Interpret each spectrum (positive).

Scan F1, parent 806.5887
86.0972:18[C5H12N+] 91.9296:2 125.0003:10[C2H6O4P+] 184.0738:100[C5H15NO4P+] 756.5540:3 774.5710:2
Call: A weak lead: PC 35:1;O2, C43H84NO10P, [M+H]+. tR 421 s.

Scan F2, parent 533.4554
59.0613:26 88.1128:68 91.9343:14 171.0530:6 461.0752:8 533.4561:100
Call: Composition C32H62NaO4+; not identified further. This ion alone may not settle the call. Some main peaks are unassigned, so the spectrum may be mixed. tR 432 s.

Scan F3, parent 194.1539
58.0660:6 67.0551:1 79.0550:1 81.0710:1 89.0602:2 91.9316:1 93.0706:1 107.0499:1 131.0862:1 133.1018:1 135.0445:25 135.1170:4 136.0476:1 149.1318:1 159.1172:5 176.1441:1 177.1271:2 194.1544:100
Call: Likely formula C12H19NO ([M+H]+, ion C12H20NO+). tR 418 s.

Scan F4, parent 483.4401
57.0708:47[C4H9+] 59.0613:5 71.0864:62[C5H11+] 83.0500:6[C5H7O+] 85.1020:41[C6H13+] 91.9326:15 99.1177:6[C7H15+] 101.0603:26[C5H9O2+] 104.1078:4 111.0445:21[C6H7O2+] 129.0549:28[C6H9O3+] 147.0653:20[C6H11O4+] 297.2422:11[C18H33O3+ (loss of C12H26O)] 323.2261:16 341.2375:100 359.2473:31 397.2625:5 443.2696:47
Call: Likely formula C30H58O4 ([M+H]+, ion C30H59O4+). Likely class: Fatty Acyls. tR 417 s.
Candidates for C30H58O4 [M+H]+, with the chance of each: 0.17 bis(10-methylundecyl) hexanedioate, CC(C)CCCCCCCCCOC(=O)CCCCC(=O)OCCCCCCCCCC(C)C; 0.15 didodecyl hexanedioate, CCCCCCCCCCCCOC(=O)CCCCC(=O)OCCCCCCCCCCCC; 0.05 bis(2-ethyldecyl) hexanedioate, CCCCCCCCC(CC)COC(=O)CCCCC(=O)OCC(CC)CCCCCCCC; 0.04 bis(2-butyloctyl) hexanedioate, CCCCCCC(CCCC)COC(=O)CCCCC(=O)OCC(CCCC)CCCCCC; 0.59 none of these

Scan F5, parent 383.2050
59.0502:3[C3H7O+] 59.0613:5 81.0708:15[C6H9+] 87.0447:4[C4H7O2+] 91.9313:19 95.0862:5[C7H11+] 103.0762:19[C5H11O2+ (*C(=O)OCCCC)] 157.1017:3[C12H13+] 215.0688:2 229.1154:2 276.2336:2 383.2050:100[C18H32NaO7+ (precursor)]
Call: [M+Na]+ of C18H32O7, probably Tributyl citrate, CCCCOC(=O)CC(O)(CC(=O)OCCCC)C(=O)OCCCC. A better scan would help confirm this. tR 429 s.
Candidates for C18H32O7 [M+Na]+, with the chance of each: 0.72 Tributyl citrate, CCCCOC(=O)CC(O)(CC(=O)OCCCC)C(=O)OCCCC; 0.28 none of these

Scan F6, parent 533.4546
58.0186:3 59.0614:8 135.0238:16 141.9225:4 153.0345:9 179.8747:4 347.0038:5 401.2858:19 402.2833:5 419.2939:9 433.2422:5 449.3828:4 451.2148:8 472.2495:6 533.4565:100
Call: Composition C32H62NaO4+; not identified further. This ion alone may not settle the call. tR 409 s.

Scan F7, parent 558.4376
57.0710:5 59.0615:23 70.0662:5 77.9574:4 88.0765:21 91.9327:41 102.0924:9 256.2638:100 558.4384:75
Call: Small ions: 102.0924 C5H12NO+, 88.0765 C4H10NO+, 59.0615 C2H7N2+. tR 424 s.

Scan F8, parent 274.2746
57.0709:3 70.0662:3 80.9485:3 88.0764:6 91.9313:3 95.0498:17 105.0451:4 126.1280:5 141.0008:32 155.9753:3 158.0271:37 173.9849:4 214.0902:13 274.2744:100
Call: Composition C16H36NO2+; not identified further. tR 391 s.

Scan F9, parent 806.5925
86.0972:20[C5H12N+] 91.9298:10 125.0002:12[C2H6O4P+] 184.0738:100[C5H15NO4P+] 756.5549:7[C42H79NO8P+ (loss of CH6O2)] 774.5688:5[C42H81NO9P+ (loss of CH4O)] 788.5726:5
Call: A weak lead: PC 35:1;O2, C43H84NO10P, [M+H]+. tR 430 s.

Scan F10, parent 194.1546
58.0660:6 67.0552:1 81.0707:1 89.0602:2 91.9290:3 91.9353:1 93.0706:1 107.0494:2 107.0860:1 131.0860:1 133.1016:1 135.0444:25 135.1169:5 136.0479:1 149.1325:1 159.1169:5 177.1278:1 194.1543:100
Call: Likely formula C12H19NO ([M+H]+, ion C12H20NO+). tR 394 s.

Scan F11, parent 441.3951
55.0551:4[C4H7+] 57.0708:28[C4H9+] 59.0613:100 71.0863:41[C5H11+] 80.9488:4 84.1155:4 85.1018:17[C6H13+] 87.0448:5[C4H7O2+] 101.0605:30[C5H9O2+] 104.9375:4 111.0444:26[C6H7O2+] 129.0549:35[C6H9O3+] 147.0654:18[C6H11O4+] 240.0304:4 241.1803:7[C14H25O3+] 291.3076:5[C21H39+ (loss of C6H14O4)] 353.7701:5 364.8970:4
Call: Likely formula C27H52O4 ([M+H]+, ion C27H53O4+). Likely class: Fatty Acyls. tR 431 s.
Candidates for C27H52O4 [M+H]+, with the chance of each: 0.14 CCCCCCCCCCCCCOC(=O)CCCCC(=O)OCCCCCCCC (in silico); 0.86 none of these

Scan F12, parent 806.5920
86.0971:19[C5H12N+] 91.9293:4 125.0001:14[C2H6O4P+] 184.0737:100[C5H15NO4P+] 756.5510:6 788.5798:4[C43H83NO9P+ (loss of H2O)]
Call: A weak lead: PC 35:1;O2, C43H84NO10P, [M+H]+. tR 395 s.

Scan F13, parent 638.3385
57.0708:25[C4H9+] 147.1172:7[C11H15+] 159.0806:8[C11H11O+] 175.0162:7[C6H8O4P+] 215.1436:15[C15H19O+] 223.0522:78 224.0559:8 241.0621:15[C11H14O4P+] 271.2053:16[C19H27O+] 279.1148:37 335.1770:15 397.0605:8[C17H19O7P2+] 453.1226:30[C21H27O7P2+ (loss of C12H27N)] 509.1862:56[C25H35O7P2+ (loss of C8H19N)] 510.1913:10 565.2491:25[C29H43O7P2+ (loss of C4H11N)] 621.3113:100[C33H51O7P2+ (loss of NH3)] 622.3142:21
Call: Tentatively CC(C)(C)c1ccc(OP2OCC3(CO2)COP(=O)(Oc2ccc(C(C)(C)C)cc2C(C)(C)C)OC3)c(C(C)(C)C)c1 (C33H50O7P2, [M+NH4]+). tR 411 s.
Candidates for C33H50O7P2 [M+NH4]+, with the chance of each: 0.55 CC(C)(C)c1ccc(OP2OCC3(CO2)COP(=O)(Oc2ccc(C(C)(C)C)cc2C(C)(C)C)OC3)c(C(C)(C)C)c1; 0.45 none of these

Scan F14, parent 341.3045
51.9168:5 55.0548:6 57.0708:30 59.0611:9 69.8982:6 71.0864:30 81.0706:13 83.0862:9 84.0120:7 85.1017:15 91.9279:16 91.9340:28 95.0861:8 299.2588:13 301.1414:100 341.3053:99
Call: Composition C21H41O3+; not identified further. May be an in-source fragment. tR 417 s.

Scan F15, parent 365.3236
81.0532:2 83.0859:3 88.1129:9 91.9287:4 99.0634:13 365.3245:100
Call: Small ions: 88.1129 C5H14N+, 83.0859 C6H11+. tR 414 s.

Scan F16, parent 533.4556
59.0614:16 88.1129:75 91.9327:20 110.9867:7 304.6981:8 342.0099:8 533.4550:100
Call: Composition C32H62NaO4+; not identified further. This ion alone may not settle the call. Some main peaks are unassigned, so the spectrum may be mixed. tR 422 s.

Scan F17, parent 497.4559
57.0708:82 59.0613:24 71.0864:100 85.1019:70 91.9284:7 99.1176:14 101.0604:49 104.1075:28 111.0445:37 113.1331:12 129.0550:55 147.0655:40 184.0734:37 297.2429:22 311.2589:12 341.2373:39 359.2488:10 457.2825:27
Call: Small ions: 113.1331 C8H17+, 104.1075 C5H14NO+, 99.1176 C7H15+, 85.1019 C6H13+, 71.0864 C5H11+, 59.0613 C2H7N2+, 57.0708 C4H9+. tR 415 s.

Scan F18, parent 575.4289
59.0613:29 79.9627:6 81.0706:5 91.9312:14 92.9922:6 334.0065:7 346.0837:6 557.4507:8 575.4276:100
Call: Small ions: 81.0706 C6H9+, 59.0613 C2H7N2+. tR 419 s.

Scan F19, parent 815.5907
86.0973:3 91.9326:7 124.9997:2 149.0122:3 184.0740:23[C5H15NO4P+] 323.2254:28 341.2369:100 342.2402:8 359.2479:39 360.2526:2 397.2633:5 415.2742:6 457.2848:64 458.2867:7 663.5182:2 755.5790:2
Call: Ion formula probably C44H84N2O9P+. This ion alone may not settle the call. tR 415 s.

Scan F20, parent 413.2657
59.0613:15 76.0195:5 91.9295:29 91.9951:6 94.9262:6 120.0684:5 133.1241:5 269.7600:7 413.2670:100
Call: Composition C24H38NaO4+; not identified further. A better scan would help confirm this. tR 410 s.

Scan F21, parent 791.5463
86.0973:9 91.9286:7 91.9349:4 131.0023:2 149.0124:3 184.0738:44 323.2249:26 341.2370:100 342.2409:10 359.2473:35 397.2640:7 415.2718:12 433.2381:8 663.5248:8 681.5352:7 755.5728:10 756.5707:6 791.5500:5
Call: Precursor loses HCl to 755.5728. Small ions: 86.0973 C5H12N+. tR 414 s.

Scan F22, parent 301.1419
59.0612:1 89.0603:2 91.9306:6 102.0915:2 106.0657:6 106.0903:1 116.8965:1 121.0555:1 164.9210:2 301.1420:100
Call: Small ions: 106.0657 C7H8N+, 89.0603 C4H9O2+, 59.0612 C2H7N2+. tR 426 s.

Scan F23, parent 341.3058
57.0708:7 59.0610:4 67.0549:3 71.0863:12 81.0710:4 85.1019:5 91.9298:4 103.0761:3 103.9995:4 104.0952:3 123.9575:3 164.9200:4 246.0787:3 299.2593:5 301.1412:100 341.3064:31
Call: Composition C21H41O3+; not identified further. Some main peaks are unassigned, so the spectrum may be mixed. tR 399 s.

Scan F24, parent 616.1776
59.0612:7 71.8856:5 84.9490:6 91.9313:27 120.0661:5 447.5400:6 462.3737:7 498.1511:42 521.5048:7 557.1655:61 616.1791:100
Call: Small ions: 120.0661 C4H10NO3+, 59.0612 C2H7N2+. tR 397 s.

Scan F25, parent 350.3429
59.0612:11 69.0707:12[C5H9+] 86.0973:35[C5H12N+] 91.1253:5 112.0762:33[C6H10NO+] 350.3419:100[C23H44NO+ (precursor)]
Call: Likely formula C23H43NO ([M+H]+, ion C23H44NO+). Likely class: Piperidines. tR 426 s.

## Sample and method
Organism: Homo sapiens
MS platform: Q-Exactive
Preparation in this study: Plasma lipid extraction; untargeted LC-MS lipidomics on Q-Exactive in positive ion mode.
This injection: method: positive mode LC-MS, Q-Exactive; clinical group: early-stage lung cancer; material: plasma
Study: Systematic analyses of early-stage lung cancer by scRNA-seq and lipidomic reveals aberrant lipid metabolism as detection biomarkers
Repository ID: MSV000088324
